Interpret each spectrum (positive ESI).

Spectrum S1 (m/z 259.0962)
81.0726; 5 | 105.0679; 4 | 107.0492; 100 = C7H7O+ | 108.0509; 13 | 109.1013; 3 | 133.0993; 4 | 153.0529; 13 | 186.0908; 4 | 197.1331; 5 | 200.1360; 3 | 201.1158; 4 | 203.0627; 3 | 207.0856; 4 | 216.1004; 7 | 217.0745; 7 | 224.1296; 3 | 224.1839; 4 | 225.1128; 8 | 235.1514; 4 | 236.1148; 4 | 241.0705; 3 | 243.1318; 6 | 243.2195; 11 | 244.1180; 4 | 251.7195; 4 | 251.8450; 4 | 254.1977; 4 | 259.0968; 28 = C15H15O4+ precursor
Call: Likely formula C15H14O4 ([M+H]+, ion C15H15O4+). Retention time: 258 s.
Structure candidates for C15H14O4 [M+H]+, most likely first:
Davidigenin, O=C(CCc1ccc(O)cc1)c1ccc(O)cc1O 0.15
1-(2,6-dihydroxyphenyl)-3-(4-hydroxyphenyl)propan-1-one, O=C(CCc1ccc(O)cc1)c1c(O)cccc1O 0.06
something else 0.79

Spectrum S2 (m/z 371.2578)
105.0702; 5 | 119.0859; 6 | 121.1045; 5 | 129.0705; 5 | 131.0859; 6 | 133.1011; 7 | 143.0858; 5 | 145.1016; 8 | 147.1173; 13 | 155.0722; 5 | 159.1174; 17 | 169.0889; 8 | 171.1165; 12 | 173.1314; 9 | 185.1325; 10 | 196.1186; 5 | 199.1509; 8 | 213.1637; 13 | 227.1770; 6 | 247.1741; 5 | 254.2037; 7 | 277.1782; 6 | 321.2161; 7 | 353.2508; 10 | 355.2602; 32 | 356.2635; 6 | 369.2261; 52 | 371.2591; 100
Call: Composition C24H35O3+; not identified further. May be an in-source fragment. Retention time: 259 s.

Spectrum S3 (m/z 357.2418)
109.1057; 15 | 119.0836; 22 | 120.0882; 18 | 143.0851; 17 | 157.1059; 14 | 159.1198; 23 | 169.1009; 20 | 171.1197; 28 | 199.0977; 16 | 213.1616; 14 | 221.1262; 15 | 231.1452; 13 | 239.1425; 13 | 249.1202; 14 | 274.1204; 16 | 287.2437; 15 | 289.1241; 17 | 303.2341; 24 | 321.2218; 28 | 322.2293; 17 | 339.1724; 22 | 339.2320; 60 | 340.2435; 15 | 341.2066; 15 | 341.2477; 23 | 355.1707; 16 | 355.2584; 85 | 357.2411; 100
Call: Tentative composition C23H33O3+. Some main peaks are unassigned, so the spectrum may be mixed. Retention time: 259 s.

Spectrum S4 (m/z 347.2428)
91.0536; 13 = C7H7+ | 95.0838; 10 | 97.0670; 9 | 123.0799; 10 = C8H11O+ | 127.0729; 8 | 135.1195; 10 | 153.0892; 10 | 160.1245; 8 | 168.1062; 9 | 173.1178; 22 = C9H17O3+ | 175.1529; 10 | 209.1609; 8 | 253.1366; 8 | 269.1933; 8 | 271.1917; 8 | 275.2016; 38 | 293.2112; 96 = C18H29O3+ | 294.2119; 19 | 303.1537; 9 | 305.1400; 8 | 309.2642; 9 | 311.2217; 100 = C18H31O4+ | 311.6815; 8 | 312.2284; 13 | 313.1738; 12 | 313.2256; 9 | 345.1915; 11 | 345.2904; 8
Call: Likely formula C18H34O6 ([M+H]+, ion C18H35O6+). Likely class: Fatty Acyls. Retention time: 262 s.
Structure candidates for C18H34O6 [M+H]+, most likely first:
Phloionic acid, O=C(O)CCCCCCCC(O)C(O)CCCCCCCC(=O)O 0.38
something else 0.62

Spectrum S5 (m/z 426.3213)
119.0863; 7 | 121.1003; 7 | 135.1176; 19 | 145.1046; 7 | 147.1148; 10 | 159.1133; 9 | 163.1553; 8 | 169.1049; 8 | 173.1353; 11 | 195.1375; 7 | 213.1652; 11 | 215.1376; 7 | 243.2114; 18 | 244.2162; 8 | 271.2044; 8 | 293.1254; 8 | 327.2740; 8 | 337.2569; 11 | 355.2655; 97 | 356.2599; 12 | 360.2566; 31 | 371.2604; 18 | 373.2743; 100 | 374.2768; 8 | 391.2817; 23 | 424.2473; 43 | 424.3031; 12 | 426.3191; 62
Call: Tentatively cholic acid, CC(CCC(=O)O)C1CCC2C3C(O)CC4CC(O)CCC4(C)C3CC(O)C12C or a related isomer (C24H40O5, [M+NH4]+). Retention time: 285 s.

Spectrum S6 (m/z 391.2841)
133.1027; 6 | 145.1013; 4 | 147.1173; 6 = C11H15+ | 159.1164; 3 | 161.1324; 5 = C12H17+ | 207.1390; 4 | 213.1649; 3 | 231.1744; 3 | 247.1703; 6 | 261.1859; 5 | 337.2504; 4 | 353.2469; 3 | 355.2635; 44 = C24H35O2+ | 356.2689; 9 | 373.2736; 100 = C24H37O3+ | 374.2765; 23 | 389.2671; 3 | 391.2810; 10 = C24H39O4+ precursor
Call: Tentatively cholic acid, CC(CCC(=O)O)C1CCC2C3C(O)CC4CC(O)CCC4(C)C3CC(O)C12C or a related isomer (C24H40O5, [M+H-H2O]+). Likely class: Steroids and steroid derivatives. Retention time: 271 s.
Structure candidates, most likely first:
3beta-Hydroxy-11-oxo-5beta-cholan-24-oic Acid, CC(CCC(=O)O)C1CCC2C3CCC4CC(O)CCC4(C)C3C(=O)CC12C as [M+H]+ 0.06
cholic acid, CC(CCC(=O)O)C1CCC2C3C(O)CC4CC(O)CCC4(C)C3CC(O)C12C as [M+H-H2O]+ 0.04
3a,7k-chenodeoxy-cholic-acid, CC(CCC(=O)O)C1CCC2C3C(=O)CC4CC(O)CCC4(C)C3CCC12C as [M+H]+ 0.04
something else 0.86

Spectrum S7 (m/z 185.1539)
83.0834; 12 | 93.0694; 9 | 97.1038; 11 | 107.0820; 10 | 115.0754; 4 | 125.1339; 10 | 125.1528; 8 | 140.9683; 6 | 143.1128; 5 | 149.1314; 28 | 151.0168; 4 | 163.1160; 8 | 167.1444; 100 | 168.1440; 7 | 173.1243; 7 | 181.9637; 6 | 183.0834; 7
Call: Composition C11H21O2+; not identified further. Retention time: 267 s.

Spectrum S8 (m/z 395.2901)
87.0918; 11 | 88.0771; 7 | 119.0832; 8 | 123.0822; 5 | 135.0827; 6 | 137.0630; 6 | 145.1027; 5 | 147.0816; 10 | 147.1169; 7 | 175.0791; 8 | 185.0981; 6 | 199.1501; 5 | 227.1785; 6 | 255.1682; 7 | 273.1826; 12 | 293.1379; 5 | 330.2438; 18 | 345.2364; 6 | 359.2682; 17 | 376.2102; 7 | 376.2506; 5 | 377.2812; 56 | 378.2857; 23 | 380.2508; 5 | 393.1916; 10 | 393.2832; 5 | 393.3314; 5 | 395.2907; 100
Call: Likely formula C22H38N2O4 ([M+H]+, ion C22H39N2O4+). Retention time: 278 s.

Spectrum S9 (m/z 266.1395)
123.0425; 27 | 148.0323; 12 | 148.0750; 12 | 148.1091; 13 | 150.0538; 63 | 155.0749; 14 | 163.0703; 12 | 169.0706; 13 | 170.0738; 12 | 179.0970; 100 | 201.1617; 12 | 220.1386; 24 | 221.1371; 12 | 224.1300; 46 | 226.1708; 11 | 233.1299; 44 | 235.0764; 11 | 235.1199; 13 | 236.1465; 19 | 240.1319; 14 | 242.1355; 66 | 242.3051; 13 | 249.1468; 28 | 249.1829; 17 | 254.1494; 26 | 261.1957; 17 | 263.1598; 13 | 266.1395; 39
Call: Tentative composition C14H20NO4+. This scan alone may not settle the call. Some main peaks are unassigned, so the spectrum may be mixed. Retention time: 270 s.

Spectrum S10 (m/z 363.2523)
135.1152; 7 | 143.0858; 8 = C11H11+ | 147.1205; 7 | 159.1189; 17 | 171.1171; 17 = C13H15+ | 196.1312; 8 | 199.1472; 14 = C15H19+ | 217.1183; 8 | 231.1399; 10 | 239.1785; 10 | 245.1513; 8 | 251.1762; 8 | 253.1944; 48 = C19H25+ | 254.1976; 9 | 271.2037; 12 | 291.2104; 7 = C22H27+ | 309.2254; 7 | 310.2275; 7 | 327.1918; 10 | 327.2318; 100 = C22H31O2+ | 328.2342; 16 | 343.2637; 9 | 344.2756; 7 | 345.2423; 55 = C22H33O3+ | 346.2470; 8 | 361.1767; 10 | 361.2774; 6 | 363.2518; 13 = C22H35O4+ precursor
Call: Composition C22H35O4+; not identified further. This scan alone may not settle the call. Retention time: 278 s.

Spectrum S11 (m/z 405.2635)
128.0718; 4 | 133.1008; 6 = C10H13+ | 159.1175; 5 = C12H15+ | 169.0994; 5 | 173.0982; 5 | 185.1304; 7 | 209.1274; 5 | 213.1645; 4 = C16H21+ | 227.1465; 5 | 231.1270; 4 | 253.1591; 7 | 253.1996; 5 | 277.1121; 4 | 341.2450; 5 | 343.2252; 5 = C22H31O3+ | 351.2318; 24 = C24H31O2+ | 353.2503; 12 | 369.2431; 54 = C24H33O3+ | 370.2397; 12 | 371.2576; 14 | 387.2524; 47 = C24H35O4+ | 388.2504; 9 | 389.2679; 10 | 390.2708; 4 | 403.2406; 6 | 403.2812; 5 | 403.3555; 7 | 405.2645; 100 = C24H37O5+ precursor
Call: Likely formula C24H36O5 ([M+H]+, ion C24H37O5+). This scan alone may not settle the call. Retention time: 276 s.
Structure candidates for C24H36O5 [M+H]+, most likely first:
2beta,3beta-Dihydroxy-6-oxo-5alpha-chol-7-en-24-oic acid, CC(CCC(=O)O)C1CCC2C3=CC(=O)C4CC(O)C(O)CC4(C)C3CCC21C 0.18
3alpha,12alpha-Dihydroxy-6-oxo-5beta-chol-7-en-24-oic Acid, CC(CCC(=O)O)C1CCC2C3=CC(=O)C4CC(O)CCC4(C)C3CC(O)C21C 0.13
3alpha-Hydroxy-1,7-dioxo-5beta-cholan-24-oic Acid, CC(CCC(=O)O)C1CCC2C3C(=O)CC4CC(O)CC(=O)C4(C)C3CCC12C 0.04
6,7-diketolithocholic acid, CC(CCC(=O)O)C1CCC2C3C(=O)C(=O)C4CC(O)CCC4(C)C3CCC12C 0.04
CC(CCC(=O)O)C1CCC2C3C(=O)CC4=CC(O)CC(O)C4(C)C3CCC12C 0.03
something else 0.58

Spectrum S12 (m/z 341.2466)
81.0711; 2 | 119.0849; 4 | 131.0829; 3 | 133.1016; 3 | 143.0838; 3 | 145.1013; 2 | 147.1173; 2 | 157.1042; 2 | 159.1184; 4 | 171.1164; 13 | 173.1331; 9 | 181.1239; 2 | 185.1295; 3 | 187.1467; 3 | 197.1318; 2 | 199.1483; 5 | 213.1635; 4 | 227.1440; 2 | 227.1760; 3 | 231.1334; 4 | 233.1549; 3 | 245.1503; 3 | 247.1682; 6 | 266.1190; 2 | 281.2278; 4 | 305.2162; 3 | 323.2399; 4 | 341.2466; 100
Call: Composition C23H33O2+; not identified further. This scan alone may not settle the call. Retention time: 285 s.

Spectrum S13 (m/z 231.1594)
81.0561; 7 | 81.0708; 4 | 83.0512; 11 | 83.0859; 18 = C6H11+ | 94.0520; 8 | 95.0830; 3 | 98.1069; 6 | 105.0906; 7 = C5H13O2+ | 109.1066; 6 | 115.0718; 5 | 121.0983; 4 | 147.0819; 6 | 149.1317; 54 = C11H17+ | 150.1441; 9 | 156.0880; 6 | 167.1433; 56 = C11H19O+ | 168.1512; 4 | 173.0966; 6 | 175.1140; 6 | 185.1245; 4 | 185.1537; 100 = C11H21O2+ | 186.1128; 4 | 186.1565; 13 | 188.1078; 10 | 194.1562; 5 | 204.0950; 6 | 214.1523; 4 | 231.1580; 58 = C12H23O4+ precursor
Call: Likely formula C12H22O4 ([M+H]+, ion C12H23O4+). Retention time: 267 s.

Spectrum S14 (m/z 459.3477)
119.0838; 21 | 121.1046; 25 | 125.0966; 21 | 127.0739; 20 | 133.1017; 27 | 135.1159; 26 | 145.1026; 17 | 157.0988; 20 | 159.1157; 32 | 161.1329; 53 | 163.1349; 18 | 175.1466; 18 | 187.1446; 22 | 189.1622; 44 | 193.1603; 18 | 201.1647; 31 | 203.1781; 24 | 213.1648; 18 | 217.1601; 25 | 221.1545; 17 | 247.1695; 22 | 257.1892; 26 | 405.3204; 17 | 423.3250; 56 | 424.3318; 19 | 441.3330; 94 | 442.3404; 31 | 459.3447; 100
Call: Tentative composition C29H47O4+. Retention time: 271 s.

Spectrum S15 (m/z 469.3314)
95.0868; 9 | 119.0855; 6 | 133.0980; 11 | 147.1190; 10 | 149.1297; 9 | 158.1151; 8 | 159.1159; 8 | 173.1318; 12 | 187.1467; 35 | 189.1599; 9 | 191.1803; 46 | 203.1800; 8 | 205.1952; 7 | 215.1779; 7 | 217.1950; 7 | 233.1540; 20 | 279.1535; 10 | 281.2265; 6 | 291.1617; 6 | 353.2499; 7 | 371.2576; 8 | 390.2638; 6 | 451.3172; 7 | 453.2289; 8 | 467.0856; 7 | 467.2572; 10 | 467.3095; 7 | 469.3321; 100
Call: Tentative composition C30H45O4+. Retention time: 277 s.

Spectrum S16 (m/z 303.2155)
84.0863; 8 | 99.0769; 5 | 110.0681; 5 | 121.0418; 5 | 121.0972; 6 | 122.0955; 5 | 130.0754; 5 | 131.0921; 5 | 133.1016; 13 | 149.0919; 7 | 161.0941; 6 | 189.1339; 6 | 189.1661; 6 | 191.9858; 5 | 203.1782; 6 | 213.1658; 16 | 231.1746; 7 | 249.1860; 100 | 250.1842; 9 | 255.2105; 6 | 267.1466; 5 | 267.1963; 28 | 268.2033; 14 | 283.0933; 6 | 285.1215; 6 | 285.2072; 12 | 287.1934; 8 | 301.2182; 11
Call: Composition C16H31O5+; not identified further. This scan alone may not settle the call. Retention time: 275 s.

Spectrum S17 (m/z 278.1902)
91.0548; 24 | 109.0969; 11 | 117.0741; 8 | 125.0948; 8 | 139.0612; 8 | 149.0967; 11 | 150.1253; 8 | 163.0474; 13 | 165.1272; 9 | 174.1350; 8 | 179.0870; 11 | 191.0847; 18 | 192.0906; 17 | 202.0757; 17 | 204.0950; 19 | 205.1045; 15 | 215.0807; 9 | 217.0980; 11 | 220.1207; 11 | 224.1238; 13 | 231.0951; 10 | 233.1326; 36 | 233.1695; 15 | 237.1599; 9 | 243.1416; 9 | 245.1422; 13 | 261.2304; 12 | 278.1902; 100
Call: Composition C20H24N+; not identified further. Retention time: 267 s.

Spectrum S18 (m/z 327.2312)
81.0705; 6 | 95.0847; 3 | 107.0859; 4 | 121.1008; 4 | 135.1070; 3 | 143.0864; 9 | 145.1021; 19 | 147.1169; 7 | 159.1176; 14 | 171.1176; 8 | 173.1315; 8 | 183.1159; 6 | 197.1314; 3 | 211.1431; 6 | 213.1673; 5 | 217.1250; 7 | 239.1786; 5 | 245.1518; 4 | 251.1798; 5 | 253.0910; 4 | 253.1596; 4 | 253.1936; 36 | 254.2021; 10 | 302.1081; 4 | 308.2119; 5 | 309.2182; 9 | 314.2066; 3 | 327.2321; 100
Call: Composition C22H31O2+; not identified further. Retention time: 280 s.

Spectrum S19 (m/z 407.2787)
145.1009; 5 = C11H13+ | 147.1157; 3 | 159.1145; 4 | 171.1182; 5 | 185.1369; 4 | 187.1490; 3 | 213.1640; 4 = C16H21+ | 227.1789; 5 = C17H23+ | 239.1801; 11 | 254.2025; 6 | 261.1494; 9 | 289.1800; 4 | 325.2564; 7 | 371.2583; 100 = C24H35O3+ | 372.2599; 21 | 373.2694; 3 | 389.2682; 32 = C24H37O4+ | 390.2757; 8
Call: Likely 3-alpha-7-beta-12-keto, CC(CCC(=O)O)C1CCC2C3C(O)CC4CC(O)CCC4(C)C3CC(=O)C12C or a close isomer (C24H38O5, [M+H]+). Likely class: Steroids and steroid derivatives. Retention time: 261 s.
Structure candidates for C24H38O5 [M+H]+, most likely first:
3-alpha-7-beta-12-keto, CC(CCC(=O)O)C1CCC2C3C(O)CC4CC(O)CCC4(C)C3CC(=O)C12C 0.23
CC(CCC(=O)O)C1CCC2C3C(=O)CC4CC(O)CCC4(C)C3C(O)CC12C 0.09
3alpha,12beta-Dihydroxy-11-oxo-5beta-cholan-24-oic Acid, CC(CCC(=O)O)C1CCC2C3CCC4CC(O)CCC4(C)C3C(=O)C(O)C12C 0.08
CC(CCC(=O)O)C1CC(=O)C2C3CCC4CC(O)CCC4(C)C3CC(O)C12C 0.03
something else 0.57

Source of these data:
Organism or sample type: Mus musculus
Instrument: maXis
Preparation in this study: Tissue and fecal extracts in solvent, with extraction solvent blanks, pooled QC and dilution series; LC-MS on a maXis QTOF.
Treatment: saline control
Material: cecum
Study: CalTech murine model autism study
Accession: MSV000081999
